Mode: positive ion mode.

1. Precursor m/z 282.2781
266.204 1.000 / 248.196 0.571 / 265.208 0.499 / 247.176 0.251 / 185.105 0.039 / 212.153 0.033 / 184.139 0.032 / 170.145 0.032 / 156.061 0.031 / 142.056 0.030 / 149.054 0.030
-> Best ion formula, uncertain: C18H36NO+. Much of the strong signal is not assigned to this ion. Retention 34.4 min.

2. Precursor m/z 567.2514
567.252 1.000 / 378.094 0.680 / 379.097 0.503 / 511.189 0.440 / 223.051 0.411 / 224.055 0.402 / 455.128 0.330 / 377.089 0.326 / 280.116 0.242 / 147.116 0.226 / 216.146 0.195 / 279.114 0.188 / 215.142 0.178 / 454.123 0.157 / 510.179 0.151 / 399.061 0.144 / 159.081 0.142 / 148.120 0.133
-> Precursor loses C4H8 to 511.189. Small ions: 147.116 C11H15+. Retention 35.5 min.

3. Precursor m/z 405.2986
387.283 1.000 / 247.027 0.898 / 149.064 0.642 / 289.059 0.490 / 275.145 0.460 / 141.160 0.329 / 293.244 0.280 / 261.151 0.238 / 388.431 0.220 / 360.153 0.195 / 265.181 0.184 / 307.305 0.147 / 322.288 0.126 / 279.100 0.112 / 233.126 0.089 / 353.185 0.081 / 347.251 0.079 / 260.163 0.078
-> Best ion formula, uncertain: C25H41O4+. Much of the strong signal is not assigned to this ion. Retention 35.0 min.

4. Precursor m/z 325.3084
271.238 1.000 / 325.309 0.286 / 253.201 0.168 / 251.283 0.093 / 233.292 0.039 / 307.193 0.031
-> Composition C21H41O2+; not identified further. A better scan would help confirm this. Much of the strong signal is not assigned to this ion. Retention 35.1 min.

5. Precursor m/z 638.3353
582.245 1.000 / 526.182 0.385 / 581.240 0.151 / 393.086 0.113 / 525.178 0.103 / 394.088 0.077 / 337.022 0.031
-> Best ion formula, uncertain: C33H54NO7P2+. Another ion of the same compound would help confirm this. Much of the strong signal is not assigned to this ion. Retention 35.2 min.

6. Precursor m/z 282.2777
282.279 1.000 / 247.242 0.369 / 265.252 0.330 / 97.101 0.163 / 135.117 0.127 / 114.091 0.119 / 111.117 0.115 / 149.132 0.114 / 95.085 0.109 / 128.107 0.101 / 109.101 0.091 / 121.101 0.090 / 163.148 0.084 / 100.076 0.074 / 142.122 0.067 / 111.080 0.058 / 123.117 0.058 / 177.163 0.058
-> A weak lead: FA 18:1 amide, C18H35NO, [M+H]+. Confidence 0.53. Retention 35.8 min.
Peak formulas, by exact mass: 95.085 = C7H11+ | 97.101 = C7H13+ | 100.076 = C5H10NO+ | 109.101 = C8H13+ | 111.080 = C7H11O+ | 111.117 = C8H15+ | 114.091 = C6H12NO+ | 121.101 = C9H13+ | 123.117 = C9H15+ | 128.107 = C7H14NO+ | 135.117 = C10H15+ | 142.122 = C8H16NO+ | 149.132 = C11H17+ | 247.242 = C18H31+ (H2O + NH3 lost) | 265.252 = C18H33O+ (NH3 lost) | 282.279 = C18H36NO+ precursor

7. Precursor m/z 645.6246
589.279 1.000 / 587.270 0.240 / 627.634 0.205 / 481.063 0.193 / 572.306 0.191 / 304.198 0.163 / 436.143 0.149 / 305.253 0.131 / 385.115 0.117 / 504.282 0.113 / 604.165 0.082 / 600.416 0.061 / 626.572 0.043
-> Best ion formula, uncertain: C40H82N2NaO2+. Another ion of the same compound would help confirm this. Retention 36.2 min.

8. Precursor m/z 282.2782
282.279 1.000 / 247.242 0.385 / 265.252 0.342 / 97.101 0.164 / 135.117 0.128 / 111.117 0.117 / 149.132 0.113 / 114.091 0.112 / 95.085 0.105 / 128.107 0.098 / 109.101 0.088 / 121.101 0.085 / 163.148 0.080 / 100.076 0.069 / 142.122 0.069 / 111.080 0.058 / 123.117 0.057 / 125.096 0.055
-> A weak lead: FA 18:1 amide, C18H35NO, [M+H]+. Confidence 0.53. Retention 34.8 min.
Peak formulas, by exact mass: 95.085 = C7H11+ | 97.101 = C7H13+ | 100.076 = C5H10NO+ | 109.101 = C8H13+ | 111.080 = C7H11O+ | 111.117 = C8H15+ | 114.091 = C6H12NO+ | 121.101 = C9H13+ | 123.117 = C9H15+ | 125.096 = C8H13O+ | 128.107 = C7H14NO+ | 135.117 = C10H15+ | 142.122 = C8H16NO+ | 149.132 = C11H17+ | 247.242 = C18H31+ (H2O + NH3 lost) | 265.252 = C18H33O+ (NH3 lost) | 282.279 = C18H36NO+ precursor

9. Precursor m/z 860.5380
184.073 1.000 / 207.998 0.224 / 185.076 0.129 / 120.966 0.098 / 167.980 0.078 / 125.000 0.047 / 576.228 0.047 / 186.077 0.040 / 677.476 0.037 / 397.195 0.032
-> Best ion formula, uncertain: C48H79NO10P+. Another ion of the same compound would help confirm this. Confidence 0.80. Retention 35.8 min.
Peak formulas, by exact mass: 125.000 = C2H6O4P+ | 184.073 = C5H15NO4P+

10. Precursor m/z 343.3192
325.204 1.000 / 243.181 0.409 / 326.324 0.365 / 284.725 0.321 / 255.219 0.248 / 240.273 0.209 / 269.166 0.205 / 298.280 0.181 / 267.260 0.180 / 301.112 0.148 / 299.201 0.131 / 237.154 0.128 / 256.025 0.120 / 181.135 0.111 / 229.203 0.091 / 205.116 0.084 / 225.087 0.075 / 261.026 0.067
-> Best ion formula, uncertain: C21H43O3+. Much of the strong signal is not assigned to this ion. Retention 35.2 min.

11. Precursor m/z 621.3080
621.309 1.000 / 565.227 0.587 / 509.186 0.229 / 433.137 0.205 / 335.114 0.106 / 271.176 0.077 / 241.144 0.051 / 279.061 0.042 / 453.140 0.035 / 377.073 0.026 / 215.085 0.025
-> Composition C33H51O7P2+; not identified further. A better scan would help confirm this. Retention 35.2 min.

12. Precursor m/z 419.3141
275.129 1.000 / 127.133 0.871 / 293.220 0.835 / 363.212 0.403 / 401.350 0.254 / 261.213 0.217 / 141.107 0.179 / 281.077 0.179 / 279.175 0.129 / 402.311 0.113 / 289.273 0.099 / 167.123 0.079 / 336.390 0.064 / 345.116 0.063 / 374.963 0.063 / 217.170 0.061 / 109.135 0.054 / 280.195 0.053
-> Composition C26H43O4+; not identified further. A better scan would help confirm this. Much of the strong signal is not assigned to this ion. Retention 36.1 min.

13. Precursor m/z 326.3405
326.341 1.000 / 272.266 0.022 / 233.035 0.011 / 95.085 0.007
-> Best ion formula, uncertain: C21H44NO+. A better scan would help confirm this. Retention 34.9 min.

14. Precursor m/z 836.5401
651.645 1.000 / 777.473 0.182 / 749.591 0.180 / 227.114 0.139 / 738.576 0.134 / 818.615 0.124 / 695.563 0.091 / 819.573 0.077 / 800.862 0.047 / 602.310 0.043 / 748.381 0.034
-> Composition C46H79NO10P+; not identified further. A better scan would help confirm this. Much of the strong signal is not assigned to this ion. Retention 34.5 min.

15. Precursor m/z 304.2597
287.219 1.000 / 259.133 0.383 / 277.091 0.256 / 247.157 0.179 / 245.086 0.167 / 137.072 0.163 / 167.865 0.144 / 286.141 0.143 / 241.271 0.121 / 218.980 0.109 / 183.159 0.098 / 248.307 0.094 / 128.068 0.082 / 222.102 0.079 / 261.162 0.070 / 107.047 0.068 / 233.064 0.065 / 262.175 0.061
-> Composition C18H35NNaO+; not identified further. Another ion of the same compound would help confirm this. Retention 35.0 min.

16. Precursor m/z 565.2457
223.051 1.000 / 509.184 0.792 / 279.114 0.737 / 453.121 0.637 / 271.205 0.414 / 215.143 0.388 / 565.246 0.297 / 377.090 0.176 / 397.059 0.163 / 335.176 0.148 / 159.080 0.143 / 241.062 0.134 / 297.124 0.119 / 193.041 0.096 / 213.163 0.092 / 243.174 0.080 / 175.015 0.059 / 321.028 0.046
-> Best ion formula, uncertain: C29H43O7P2+. Confidence 0.58. Retention 35.3 min.
Peak formulas, by exact mass: 159.080 = C11H11O+ | 175.015 = C6H8O4P+ | 213.163 = C16H21+ | 215.143 = C15H19O+ | 223.051 = C11H12O3P+ | 241.062 = C11H14O4P+ | 243.174 = C17H23O+ | 271.205 = C19H27O+ | 279.114 = C15H20O3P+ | 297.124 = C15H22O4P+ | 321.028 = C11H15O7P2+ | 335.176 = C19H28O3P+ | 377.090 = C15H23O7P2+ | 397.059 = C17H19O7P2+ | 453.121 = C21H27O7P2+ | 509.184 = C25H35O7P2+ (C4H8 lost) | 565.246 = C29H43O7P2+ precursor

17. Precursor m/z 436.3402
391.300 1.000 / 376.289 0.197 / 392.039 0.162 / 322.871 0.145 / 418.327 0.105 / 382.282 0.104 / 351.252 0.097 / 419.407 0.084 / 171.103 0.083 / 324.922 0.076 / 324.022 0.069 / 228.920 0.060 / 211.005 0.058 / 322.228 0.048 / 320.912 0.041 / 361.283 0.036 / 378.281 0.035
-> Best ion formula, uncertain: C26H46NO4+. Much of the strong signal is not assigned to this ion. Retention 36.3 min.

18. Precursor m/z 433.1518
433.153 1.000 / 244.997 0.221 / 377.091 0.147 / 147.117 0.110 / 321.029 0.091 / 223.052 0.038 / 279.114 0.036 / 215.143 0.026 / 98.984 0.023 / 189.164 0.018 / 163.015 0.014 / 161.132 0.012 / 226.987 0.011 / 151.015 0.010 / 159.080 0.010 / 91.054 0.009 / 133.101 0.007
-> Precursor loses C4H8 to 377.091. Small ions: 161.132 C12H17+, 147.117 C11H15+. Formula candidates: C19H31O7P2+ (score 0.38, explains 100%); C24H27NaO4P+ (score 0.11, explains 100%). Retention 35.6 min.

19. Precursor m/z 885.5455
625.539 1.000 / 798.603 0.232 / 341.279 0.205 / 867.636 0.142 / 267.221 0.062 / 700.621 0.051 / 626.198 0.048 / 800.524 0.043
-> A weak lead: PI 38:5, C47H81O13P, [M+H]+. A better scan would help confirm this. Confidence 0.69. Retention 34.3 min.
Peak formulas, by exact mass: 625.539 = C38H73O6+

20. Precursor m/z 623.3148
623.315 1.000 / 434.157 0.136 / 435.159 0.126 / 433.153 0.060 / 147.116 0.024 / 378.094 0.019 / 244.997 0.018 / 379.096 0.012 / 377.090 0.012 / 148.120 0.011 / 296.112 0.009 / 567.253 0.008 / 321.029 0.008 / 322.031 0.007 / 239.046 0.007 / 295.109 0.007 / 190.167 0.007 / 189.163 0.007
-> Best ion formula, uncertain: C33H51O7P2+. What was isolated is the M+2 isotope of that ion. Retention 35.3 min.

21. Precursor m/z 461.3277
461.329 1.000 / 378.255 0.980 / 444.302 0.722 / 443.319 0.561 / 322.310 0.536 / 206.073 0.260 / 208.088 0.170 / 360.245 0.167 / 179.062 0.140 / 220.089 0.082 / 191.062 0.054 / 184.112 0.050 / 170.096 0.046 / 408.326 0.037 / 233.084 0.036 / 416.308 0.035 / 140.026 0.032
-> Precursor loses NH3 to 444.302, H2O to 443.319. Formula candidates: C28H46ClN2O+ (score 0.58, explains 100%). Top candidate: [M+H]+ of C28H45ClN2O. Assuming C28H46ClN2O+: fragments: 444.302 C28H43ClNO+, 443.319 C28H44ClN2+, 378.255 C23H37ClNO+, 360.245 C23H35ClN+, 322.310 C21H40NO+, 220.089 C13H15ClN+, 208.088 C12H15ClN+, 206.073 C12H13ClN+, 191.062 C12H12Cl+, 184.112 C13H14N+, 179.062 C11H12Cl+, 170.096 C12H12N+. Retention 36.1 min.

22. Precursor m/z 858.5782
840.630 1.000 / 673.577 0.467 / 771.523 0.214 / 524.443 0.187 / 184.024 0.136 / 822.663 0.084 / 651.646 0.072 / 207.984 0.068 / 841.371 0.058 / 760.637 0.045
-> Best ion formula, uncertain: C46H85NO11P+. A better scan would help confirm this. Retention 34.7 min.

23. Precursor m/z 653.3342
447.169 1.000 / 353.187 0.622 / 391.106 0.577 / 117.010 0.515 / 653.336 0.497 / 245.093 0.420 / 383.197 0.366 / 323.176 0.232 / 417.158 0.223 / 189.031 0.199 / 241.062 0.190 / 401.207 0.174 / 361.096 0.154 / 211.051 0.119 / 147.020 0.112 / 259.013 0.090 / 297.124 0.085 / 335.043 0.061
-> Best ion formula, uncertain: C34H55O8P2+. Confidence 0.57. Retention 34.5 min.
Peak formulas, by exact mass: 147.020 = C5H8O3P+ | 189.031 = C7H10O4P+ | 211.051 = C10H12O3P+ | 241.062 = C11H14O4P+ | 245.093 = C11H18O4P+ | 259.013 = C6H13O7P2+ | 297.124 = C15H22O4P+ | 323.176 = C18H28O3P+ | 335.043 = C12H17O7P2+ | 353.187 = C19H30O4P+ | 361.096 = C15H23O6P2+ | 383.197 = C20H32O5P+ | 391.106 = C16H25O7P2+ | 417.158 = C19H31O6P2+ | 447.169 = C20H33O7P2+ | 653.336 = C34H55O8P2+ precursor

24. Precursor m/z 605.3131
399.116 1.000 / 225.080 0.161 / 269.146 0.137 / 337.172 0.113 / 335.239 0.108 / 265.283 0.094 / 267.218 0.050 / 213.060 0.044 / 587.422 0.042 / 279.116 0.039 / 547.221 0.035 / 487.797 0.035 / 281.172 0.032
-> Best ion formula, uncertain: C33H51O6P2+. A better scan would help confirm this. Retention 35.0 min.

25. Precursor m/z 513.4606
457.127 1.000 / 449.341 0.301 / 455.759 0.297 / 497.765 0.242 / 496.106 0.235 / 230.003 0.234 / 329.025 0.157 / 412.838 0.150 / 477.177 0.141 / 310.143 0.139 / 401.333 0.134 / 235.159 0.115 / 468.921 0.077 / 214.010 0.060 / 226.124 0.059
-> Best ion formula, uncertain: C30H61N2O4+. A better scan would help confirm this. Retention 35.3 min.

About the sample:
Source: Mus musculus
MS platform: LTQ Orbitrap Velos
Preparation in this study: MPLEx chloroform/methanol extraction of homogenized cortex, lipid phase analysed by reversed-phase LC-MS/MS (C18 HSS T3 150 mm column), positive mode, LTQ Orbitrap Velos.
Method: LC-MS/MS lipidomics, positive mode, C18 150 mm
Time: 6 days
Treatment: mock (PBS)
Extract: MPLEx chloroform/methanol, lipid phase
Strain: C57BL/6J
Material: brain cortex
Project: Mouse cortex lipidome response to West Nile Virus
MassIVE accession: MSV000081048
